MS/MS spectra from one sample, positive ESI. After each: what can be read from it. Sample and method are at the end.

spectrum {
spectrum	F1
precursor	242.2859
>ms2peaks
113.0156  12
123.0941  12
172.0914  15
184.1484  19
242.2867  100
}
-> Ion formula probably C16H36N+. It comes off at 364 s.

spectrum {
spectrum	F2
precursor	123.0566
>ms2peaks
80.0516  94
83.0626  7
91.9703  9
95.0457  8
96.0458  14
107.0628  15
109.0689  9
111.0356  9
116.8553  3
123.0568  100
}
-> The ion is C6H7N2O+. This scan alone may not settle the call. It comes off at 368 s.

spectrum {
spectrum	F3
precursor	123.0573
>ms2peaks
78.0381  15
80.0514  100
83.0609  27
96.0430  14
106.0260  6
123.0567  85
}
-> Losses from the precursor: HNCO to 80.0514. Low-mass fragments fit 80.0514 C5H6N+. It comes off at 369 s.

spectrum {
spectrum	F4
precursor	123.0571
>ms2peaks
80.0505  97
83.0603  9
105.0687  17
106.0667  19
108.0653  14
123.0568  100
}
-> Losses from the precursor: HNCO to 80.0505. Low-mass fragments fit 80.0505 C5H6N+. It comes off at 371 s.

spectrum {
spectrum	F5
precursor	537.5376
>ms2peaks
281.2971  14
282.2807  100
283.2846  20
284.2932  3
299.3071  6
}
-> Tentatively N-[2-(hexadecanoylamino)ethyl]hexadecanamide, CCCCCCCCCCCCCCCC(=O)NCCNC(=O)CCCCCCCCCCCCCCC or a related isomer (C34H68N2O2, [M+H]+). Class: Fatty Acyls. (p = 0.67). It comes off at 371 s.
Chance of each structure for C34H68N2O2 [M+H]+: N-[2-(hexadecanoylamino)ethyl]hexadecanamide, CCCCCCCCCCCCCCCC(=O)NCCNC(=O)CCCCCCCCCCCCCCC (67%); other (33%)
Peak assignments: 299.3071 C18H39N2O+; 282.2807 C18H36NO+; 281.2971 C18H37N2+

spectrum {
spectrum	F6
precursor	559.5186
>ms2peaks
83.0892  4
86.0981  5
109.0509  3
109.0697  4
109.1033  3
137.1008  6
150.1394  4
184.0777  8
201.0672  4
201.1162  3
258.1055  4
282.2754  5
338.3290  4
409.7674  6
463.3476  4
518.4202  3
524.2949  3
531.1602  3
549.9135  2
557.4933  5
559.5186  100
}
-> The ion is C34H68N2NaO2+. This ion alone may not settle the call. It comes off at 373 s.

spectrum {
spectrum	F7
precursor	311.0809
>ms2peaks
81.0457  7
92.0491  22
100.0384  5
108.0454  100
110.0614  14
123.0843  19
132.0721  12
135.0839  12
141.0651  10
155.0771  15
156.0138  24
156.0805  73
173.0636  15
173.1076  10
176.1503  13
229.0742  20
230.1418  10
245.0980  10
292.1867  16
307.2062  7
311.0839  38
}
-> [M+H]+ of C12H14N4O4S; probably Sulfadimethoxine, COc1cc(NS(=O)(=O)c2ccc(N)cc2)nc(OC)n1 or a near isomer. Class: Benzene and substituted derivatives. (p = 0.88). It comes off at 373 s.
Chance of each structure for C12H14N4O4S [M+H]+: Sulfadimethoxine, COc1cc(NS(=O)(=O)c2ccc(N)cc2)nc(OC)n1 (39%); sulphamoprine, COc1cc(OC)nc(NS(=O)(=O)c2ccc(N)cc2)n1 (6%); Sulfadoxine, COc1ncnc(NS(=O)(=O)c2ccc(N)cc2)c1OC (6%); other (49%)
Peak assignments: 311.0839 C12H15N4O4S+ precursor; 173.1076 C11H13N2+; 173.0636 C8H13O2S+; 156.0805 C11H10N+; 141.0651 C6H9N2O2+; 110.0614 C6H8NO+; 108.0454 C6H6NO+; 100.0384 C4H6NO2+; 92.0491 C6H6N+; 81.0457 C4H5N2+

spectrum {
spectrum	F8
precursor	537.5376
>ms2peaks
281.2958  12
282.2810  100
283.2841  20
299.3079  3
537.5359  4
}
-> Tentatively N-[2-(hexadecanoylamino)ethyl]hexadecanamide, CCCCCCCCCCCCCCCC(=O)NCCNC(=O)CCCCCCCCCCCCCCC or a related isomer (C34H68N2O2, [M+H]+). (p = 0.68). It comes off at 375 s.
Chance of each structure for C34H68N2O2 [M+H]+: N-[2-(hexadecanoylamino)ethyl]hexadecanamide, CCCCCCCCCCCCCCCC(=O)NCCNC(=O)CCCCCCCCCCCCCCC (68%); other (32%)
Peak assignments: 537.5359 C34H69N2O2+ precursor; 282.2810 C18H36NO+; 281.2958 C18H37N2+

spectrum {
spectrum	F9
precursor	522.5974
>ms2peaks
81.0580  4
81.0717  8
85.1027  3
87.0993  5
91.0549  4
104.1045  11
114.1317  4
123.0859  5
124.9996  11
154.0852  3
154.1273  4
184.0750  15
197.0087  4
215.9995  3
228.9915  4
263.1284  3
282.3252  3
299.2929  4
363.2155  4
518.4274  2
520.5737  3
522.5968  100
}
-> Low-mass fragments fit 85.1027 C6H13+, 81.0717 C6H9+. It comes off at 379 s.

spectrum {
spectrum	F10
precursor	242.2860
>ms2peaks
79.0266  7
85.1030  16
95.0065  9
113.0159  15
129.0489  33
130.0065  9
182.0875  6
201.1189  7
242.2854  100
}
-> The ion is C16H36N+. This scan alone may not settle the call. It comes off at 380 s.

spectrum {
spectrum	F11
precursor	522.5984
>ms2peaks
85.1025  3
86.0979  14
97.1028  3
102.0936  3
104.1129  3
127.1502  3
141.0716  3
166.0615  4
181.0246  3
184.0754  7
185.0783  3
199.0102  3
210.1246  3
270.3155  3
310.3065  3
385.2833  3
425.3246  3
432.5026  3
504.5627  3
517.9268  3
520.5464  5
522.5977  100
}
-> Low-mass fragments fit 97.1028 C7H13+, 86.0979 C5H12N+, 85.1025 C6H13+. It comes off at 383 s.

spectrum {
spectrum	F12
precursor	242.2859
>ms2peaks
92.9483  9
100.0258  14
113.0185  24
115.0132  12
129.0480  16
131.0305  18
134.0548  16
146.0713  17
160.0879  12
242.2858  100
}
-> Ion formula probably C16H36N+. This scan alone may not settle the call. Much of the strong signal is not assigned to this ion. It comes off at 384 s.

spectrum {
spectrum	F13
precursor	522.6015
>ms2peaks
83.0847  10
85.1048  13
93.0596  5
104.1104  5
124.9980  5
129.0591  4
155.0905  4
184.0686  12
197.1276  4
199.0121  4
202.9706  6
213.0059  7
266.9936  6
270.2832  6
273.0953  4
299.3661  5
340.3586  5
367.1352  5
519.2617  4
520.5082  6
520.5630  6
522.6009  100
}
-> Ion formula probably C36H76N+. This scan alone may not settle the call. It comes off at 385 s.

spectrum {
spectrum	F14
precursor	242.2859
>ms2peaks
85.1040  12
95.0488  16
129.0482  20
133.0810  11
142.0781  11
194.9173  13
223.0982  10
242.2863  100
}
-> The ion is C16H36N+. This scan alone may not settle the call. It comes off at 386 s.

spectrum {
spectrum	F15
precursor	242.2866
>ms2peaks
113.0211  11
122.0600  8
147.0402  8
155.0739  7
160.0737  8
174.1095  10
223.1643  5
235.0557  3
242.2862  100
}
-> Ion formula probably C16H36N+. This scan alone may not settle the call. It comes off at 389 s.

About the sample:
Instrument: maXis
Study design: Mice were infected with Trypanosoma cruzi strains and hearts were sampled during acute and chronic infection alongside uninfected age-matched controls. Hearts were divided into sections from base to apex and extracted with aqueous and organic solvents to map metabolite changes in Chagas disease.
Run type: blank
Study: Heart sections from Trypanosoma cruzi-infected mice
